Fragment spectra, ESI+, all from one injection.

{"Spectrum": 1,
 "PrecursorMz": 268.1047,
 "ms2": [[119.035, 5, "C5H3N4+ loss of C5H11NO4"], [136.062, 100, "C5H6N5+ protonated adenine"], [137.047, 18, "C5H5N4O+ loss of C5H9NO3"], [152.057, 5, "C5H6N5O+ loss of C5H8O3"], [268.104, 14, "C10H14N5O4+ (precursor)"]]}
Result: [M+H]+ of C10H13N5O4, probably Adenosine, Nc1ncnc2c1ncn2C1OC(CO)C(O)C1O. Class: Purine nucleosides. Retention 0.6 min.
Ranked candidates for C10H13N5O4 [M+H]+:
  84% Adenosine, Nc1ncnc2c1ncn2C1OC(CO)C(O)C1O
  16% something else

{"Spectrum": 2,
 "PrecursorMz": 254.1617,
 "ms2": [[84.080, 3, "C5H10N+ loss of C6H10N4O2"], [98.060, 6, "C5H8NO+ loss of C6H12N4O"], [122.097, 4, "C8H12N+ loss of C3H8N4O2"], [125.071, 15, "C6H9N2O+ loss of C5H11N3O"], [137.046, 4, "C5H5N4O+ loss of C6H15NO"], [167.118, 20, "C9H15N2O+ loss of C2H5N3O"], [194.129, 9, "C10H16N3O+ loss of CH4N2O"], [195.113, 79, "C10H15N2O2+ loss of CH5N3"], [196.116, 8], [254.162, 100, "C11H20N5O2+ (precursor)"]]}
Result: [M+H]+ of C11H19N5O2; a weak lead is Verpacamide A, NC(N)=NCCCC1NC(=O)C2CCCN2C1=O or something close to it. Class: Carboxylic acids and derivatives. Retention 0.6 min.
Ranked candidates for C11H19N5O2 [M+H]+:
  67% Verpacamide A, NC(N)=NCCCC1NC(=O)C2CCCN2C1=O
  33% something else

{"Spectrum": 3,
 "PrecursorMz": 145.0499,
 "ms2": [[81.034, 10, "C5H5O+ loss of CH2O2 + H2O"], [85.028, 7, "C4H5O2+ loss of C2H4O2"], [93.074, 3], [99.044, 59, "C5H7O2+ loss of CH2O2"], [100.049, 3], [121.104, 3], [127.039, 38, "C6H7O3+ loss of H2O"], [128.044, 2], [130.021, 4], [145.050, 100, "C6H9O4+ (precursor)"]]}
Result: The ion is C6H9O4+. A better scan would help confirm this. Retention 0.6 min.

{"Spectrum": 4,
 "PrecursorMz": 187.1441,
 "ms2": [[84.081, 50, "C5H10N+ loss of C4H9NO2"], [86.096, 100, "C5H12N+ loss of C4H7NO2"], [87.100, 6], [129.101, 26], [130.067, 5], [130.086, 17, "C6H12NO2+ loss of C3H7N"], [142.124, 5], [147.114, 39, "C6H15N2O2+ loss of C3H4"], [154.097, 7], [170.062, 6]]}
Result: Likely formula C9H18N2O2 ([M+H]+, ion C9H19N2O2+). Retention 0.6 min.

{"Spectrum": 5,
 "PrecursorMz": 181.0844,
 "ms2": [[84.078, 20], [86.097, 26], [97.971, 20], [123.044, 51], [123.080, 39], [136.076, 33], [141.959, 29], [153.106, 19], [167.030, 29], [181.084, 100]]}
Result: Small ions: 136.076 C8H10NO+. Possible markers: 136.076 (tyrosine immonium). Retention 0.6 min.

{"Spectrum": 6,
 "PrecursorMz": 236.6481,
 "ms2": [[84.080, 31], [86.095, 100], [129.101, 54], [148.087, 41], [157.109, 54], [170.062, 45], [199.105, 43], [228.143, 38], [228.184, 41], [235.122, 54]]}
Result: Unassigned. Retention 0.7 min.

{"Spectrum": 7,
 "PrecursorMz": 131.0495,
 "ms2": [[84.080, 7], [85.087, 4], [88.012, 5], [88.933, 5], [89.041, 4], [95.048, 5], [97.011, 4], [103.054, 100, "C8H7+ loss of CO"], [104.058, 14], [131.048, 34, "C9H7O+ (precursor)"]]}
Result: The ion is C9H7O+. A better scan would help confirm this. Retention 0.7 min.

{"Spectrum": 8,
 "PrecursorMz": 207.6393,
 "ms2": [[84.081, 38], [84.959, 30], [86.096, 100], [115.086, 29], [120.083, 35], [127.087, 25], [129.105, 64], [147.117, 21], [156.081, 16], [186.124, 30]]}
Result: No confident match or formula. Retention 0.8 min.

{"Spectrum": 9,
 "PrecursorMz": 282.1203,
 "ms2": [[84.081, 11, "C5H10N+ loss of C6H6N4O4"], [86.095, 16], [97.029, 6, "C5H5O2+ loss of C6H11N5O2"], [110.070, 9], [119.036, 10, "C5H3N4+ loss of C6H13NO4"], [120.081, 5, "C8H10N+ loss of C3H6N4O4"], [129.101, 13], [136.062, 100, "C5H6N5+ loss of C6H10O4"], [137.063, 14], [282.120, 7, "C11H16N5O4+ (precursor)"]]}
Result: Likely formula C11H15N5O4 ([M+H]+, ion C11H16N5O4+). Retention 0.8 min.
Ranked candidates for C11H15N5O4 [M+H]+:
  5% 3'-O-Methyladenosine, COC1C(CO)OC(n2cnc3c(N)ncnc32)C1O
  4% CC1(O)C(CO)OC(n2cnc3c(N)ncnc32)C1O
  3% 2-(6-aminopurin-9-yl)-5-(2-hydroxyethyl)oxolane-3,4-diol, Nc1ncnc2c1ncn2C1OC(CCO)C(O)C1O
  88% something else

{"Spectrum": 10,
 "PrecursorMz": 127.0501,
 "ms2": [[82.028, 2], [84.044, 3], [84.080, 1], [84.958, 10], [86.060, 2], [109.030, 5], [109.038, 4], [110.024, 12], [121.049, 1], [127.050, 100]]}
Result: The ion is C5H7N2O2+. A better scan would help confirm this. Retention 0.8 min.

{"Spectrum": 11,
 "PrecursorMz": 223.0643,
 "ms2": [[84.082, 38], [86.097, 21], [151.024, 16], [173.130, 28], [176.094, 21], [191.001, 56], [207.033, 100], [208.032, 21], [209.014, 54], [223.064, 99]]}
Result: Not annotated. Retention 0.8 min.

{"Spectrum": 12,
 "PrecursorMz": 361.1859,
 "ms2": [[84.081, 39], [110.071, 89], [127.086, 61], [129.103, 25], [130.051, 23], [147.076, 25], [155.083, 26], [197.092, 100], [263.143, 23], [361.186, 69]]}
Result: Small ions: 129.103 C6H13N2O+, 110.071 C5H8N3+, 84.081 C5H10N+. Possible markers: 110.071 (histidine immonium), 84.081 (lysine or pipecolate immonium). Retention 0.8 min.

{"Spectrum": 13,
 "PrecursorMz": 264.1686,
 "ms2": [[84.043, 45, "C2H7NNaO+ loss of C10H16N2O"], [84.080, 100, "C5H10N+ loss of C7H13N2NaO2"], [86.097, 76, "C5H12N+ loss of C7H11N2NaO2"], [110.071, 75, "C5H8N3+ loss of C7H15NaO2"], [112.087, 22, "C5H10N3+ loss of C7H13NaO2"], [129.104, 60, "C6H13N2O+ loss of C6H10NNaO"], [136.078, 36], [175.121, 34, "C9H16N2Na+ loss of C3H7NO2"], [235.149, 19], [264.168, 64, "C12H23N3NaO2+ (precursor)"]]}
Result: Likely formula C12H23N3O2 ([M+Na]+, ion C12H23N3NaO2+). This ion alone may not settle the call. Retention 0.9 min.

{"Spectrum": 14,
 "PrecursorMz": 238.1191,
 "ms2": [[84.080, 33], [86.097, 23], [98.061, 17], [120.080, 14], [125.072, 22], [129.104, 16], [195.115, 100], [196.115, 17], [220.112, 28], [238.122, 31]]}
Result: Tentative composition C11H16N3O3+. A better scan would help confirm this. Retention 0.9 min.

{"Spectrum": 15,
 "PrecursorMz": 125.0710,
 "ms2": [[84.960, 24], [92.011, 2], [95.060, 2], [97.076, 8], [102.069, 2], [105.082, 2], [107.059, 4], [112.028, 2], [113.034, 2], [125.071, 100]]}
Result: Likely formula C6H8N2O ([M+H]+, ion C6H9N2O+). Retention 0.9 min.

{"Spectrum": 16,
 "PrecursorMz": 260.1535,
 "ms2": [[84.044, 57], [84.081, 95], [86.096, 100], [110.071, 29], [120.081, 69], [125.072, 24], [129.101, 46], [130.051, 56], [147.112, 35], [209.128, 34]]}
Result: Small ions: 86.096 C5H12N+, 84.081 C5H10N+, 84.044 C4H6NO+. Possible markers: 86.096 (leucine or isoleucine immonium), 84.081 (lysine or pipecolate immonium), 84.044 (glutamate or glutamine fragment). Retention 0.9 min.

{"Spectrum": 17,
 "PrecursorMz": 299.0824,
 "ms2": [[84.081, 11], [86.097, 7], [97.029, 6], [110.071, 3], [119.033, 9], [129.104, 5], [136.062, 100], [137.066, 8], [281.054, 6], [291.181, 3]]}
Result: Tentative formulas, best first: C11H15N4O4S+ (score 0.36, explains 67%). Small ions: 97.029 C5H5O2+, 86.097 C5H12N+, 84.081 C5H10N+. Retention 0.9 min.

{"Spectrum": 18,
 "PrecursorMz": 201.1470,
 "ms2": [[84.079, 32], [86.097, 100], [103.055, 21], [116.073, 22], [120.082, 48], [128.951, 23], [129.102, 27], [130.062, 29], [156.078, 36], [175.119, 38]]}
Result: Unassigned. Retention 0.9 min.

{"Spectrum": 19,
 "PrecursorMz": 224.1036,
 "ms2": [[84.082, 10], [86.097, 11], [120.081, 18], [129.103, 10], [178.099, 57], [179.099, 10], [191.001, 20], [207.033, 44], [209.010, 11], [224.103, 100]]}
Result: Likely formula C10H13N3O3 ([M+H]+, ion C10H14N3O3+). Retention 1.0 min.

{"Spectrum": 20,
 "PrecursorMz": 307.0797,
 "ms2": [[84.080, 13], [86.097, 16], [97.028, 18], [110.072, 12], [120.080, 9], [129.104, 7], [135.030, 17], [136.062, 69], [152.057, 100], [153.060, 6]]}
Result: Small ions: 86.097 C5H12N+. Possible markers: 86.097 (leucine or isoleucine immonium). Retention 1.0 min.

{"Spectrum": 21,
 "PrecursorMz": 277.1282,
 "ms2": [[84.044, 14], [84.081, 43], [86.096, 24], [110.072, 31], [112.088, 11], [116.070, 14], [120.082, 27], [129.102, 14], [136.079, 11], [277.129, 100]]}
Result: Small ions: 120.082 C8H10N+, 116.070 C5H10NO2+, 84.081 C5H10N+, 84.044 C4H6NO+. Possible markers: 120.082 (phenylalanine immonium), 84.081 (lysine or pipecolate immonium), 84.044 (glutamate or glutamine fragment). Retention 1.0 min.

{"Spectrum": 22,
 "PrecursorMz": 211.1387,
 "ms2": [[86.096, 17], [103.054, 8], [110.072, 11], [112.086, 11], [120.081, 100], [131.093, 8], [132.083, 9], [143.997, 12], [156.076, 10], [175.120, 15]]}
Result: Unknown. Retention 1.0 min.

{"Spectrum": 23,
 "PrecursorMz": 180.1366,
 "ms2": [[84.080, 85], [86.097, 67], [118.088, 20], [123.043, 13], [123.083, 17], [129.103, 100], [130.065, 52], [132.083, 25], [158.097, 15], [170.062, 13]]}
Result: Small ions: 86.097 C5H12N+, 84.080 C5H10N+. Possible markers: 86.097 (leucine or isoleucine immonium), 84.080 (lysine or pipecolate immonium). Retention 1.0 min.

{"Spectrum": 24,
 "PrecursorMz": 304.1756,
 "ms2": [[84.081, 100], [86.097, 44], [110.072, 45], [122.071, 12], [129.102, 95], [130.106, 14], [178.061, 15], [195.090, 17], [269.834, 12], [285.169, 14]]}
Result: Tentative composition C14H26NO6+. This spectrum alone may not be enough to confirm it. Retention 1.1 min.

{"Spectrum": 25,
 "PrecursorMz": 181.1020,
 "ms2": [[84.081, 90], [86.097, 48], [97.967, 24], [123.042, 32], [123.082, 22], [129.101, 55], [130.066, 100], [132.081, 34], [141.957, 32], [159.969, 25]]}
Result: Small ions: 86.097 C5H12N+. Possible markers: 86.097 (leucine or isoleucine immonium). Retention 1.1 min.

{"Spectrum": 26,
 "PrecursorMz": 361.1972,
 "ms2": [[84.045, 24, "C4H6NO+"], [84.081, 80, "C5H10N+"], [86.096, 88, "C5H12N+"], [110.071, 26, "C5H8N3+"], [129.103, 65, "C6H13N2O+"], [175.119, 43, "C6H15N4O2+ loss of C11H10N2O"], [199.182, 100], [227.178, 41], [359.265, 48], [361.197, 80, "C17H25N6O3+ (precursor)"]]}
Result: Tentative composition C17H25N6O3+. Retention 1.1 min.
Ranked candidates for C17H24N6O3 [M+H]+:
  43% N=C(N)NCCCC(N)C(=O)NC(Cc1c[nH]c2ccccc12)C(=O)O
  57% something else

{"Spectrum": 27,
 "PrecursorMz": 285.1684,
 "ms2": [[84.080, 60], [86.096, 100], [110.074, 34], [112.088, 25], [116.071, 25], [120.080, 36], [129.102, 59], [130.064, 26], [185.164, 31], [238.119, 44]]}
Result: Small ions: 120.080 C8H10N+, 86.096 C5H12N+. Possible markers: 120.080 (phenylalanine immonium), 86.096 (leucine or isoleucine immonium). Retention 1.1 min.

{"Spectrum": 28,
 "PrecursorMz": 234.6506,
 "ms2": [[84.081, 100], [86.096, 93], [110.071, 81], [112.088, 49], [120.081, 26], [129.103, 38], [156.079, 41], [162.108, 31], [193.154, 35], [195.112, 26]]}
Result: Unassigned. Retention 1.1 min.

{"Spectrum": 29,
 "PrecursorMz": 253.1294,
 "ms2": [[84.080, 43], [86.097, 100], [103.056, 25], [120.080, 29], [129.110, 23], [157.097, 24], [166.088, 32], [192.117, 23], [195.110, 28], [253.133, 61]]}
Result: Small ions: 86.097 C5H12N+. Possible markers: 86.097 (leucine or isoleucine immonium). Retention 1.2 min.

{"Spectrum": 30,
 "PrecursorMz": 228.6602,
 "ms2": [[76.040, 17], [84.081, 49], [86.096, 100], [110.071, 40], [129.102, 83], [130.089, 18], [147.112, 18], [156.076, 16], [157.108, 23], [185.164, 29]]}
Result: No annotation. Retention 1.2 min.

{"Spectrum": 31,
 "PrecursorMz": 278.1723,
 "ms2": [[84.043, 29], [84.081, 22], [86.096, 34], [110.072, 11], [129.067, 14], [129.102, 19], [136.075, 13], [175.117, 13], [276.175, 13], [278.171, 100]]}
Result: Small ions: 86.096 C5H12N+, 84.081 C5H10N+. Possible markers: 86.096 (leucine or isoleucine immonium), 84.081 (lysine or pipecolate immonium). Retention 1.2 min.

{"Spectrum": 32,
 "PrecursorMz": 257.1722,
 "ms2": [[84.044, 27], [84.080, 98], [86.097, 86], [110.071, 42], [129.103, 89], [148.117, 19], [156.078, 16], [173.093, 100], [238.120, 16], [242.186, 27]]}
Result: Small ions: 110.071 C5H8N3+, 84.080 C5H10N+. Possible markers: 110.071 (histidine immonium), 84.080 (lysine or pipecolate immonium). Retention 1.2 min.

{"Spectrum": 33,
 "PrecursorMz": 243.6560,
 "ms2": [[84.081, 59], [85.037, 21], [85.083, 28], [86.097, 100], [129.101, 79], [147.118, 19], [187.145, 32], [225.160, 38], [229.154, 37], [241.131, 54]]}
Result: Unassigned. Retention 1.2 min.

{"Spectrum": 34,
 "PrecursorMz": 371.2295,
 "ms2": [[84.045, 9, "C4H6NO+"], [84.081, 17, "C5H10N+"], [86.096, 15, "C5H12N+"], [110.072, 7, "C5H8N3+"], [129.064, 9], [129.102, 13, "C6H13N2O+"], [130.085, 11], [147.112, 16, "C6H15N2O2+"], [173.094, 14], [371.229, 100, "C17H31N4O5+ (precursor)"]]}
Result: The ion is C17H31N4O5+. A better scan would help confirm this. Retention 1.2 min.

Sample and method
Organism: Eggerthella lenta
Mass spectrometer: maXis
Preparation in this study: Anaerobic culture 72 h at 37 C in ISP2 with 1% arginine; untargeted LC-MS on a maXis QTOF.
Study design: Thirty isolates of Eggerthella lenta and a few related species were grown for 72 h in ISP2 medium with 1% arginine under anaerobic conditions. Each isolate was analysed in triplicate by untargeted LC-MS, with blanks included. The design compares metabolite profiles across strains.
Strain: ATCC25559
Time: 72 h
Medium: ISP2 with 1% arginine
Setting: anaerobic, 37 C
Method: maXis
Project: UCSF E lenta cultures of 30 isolates
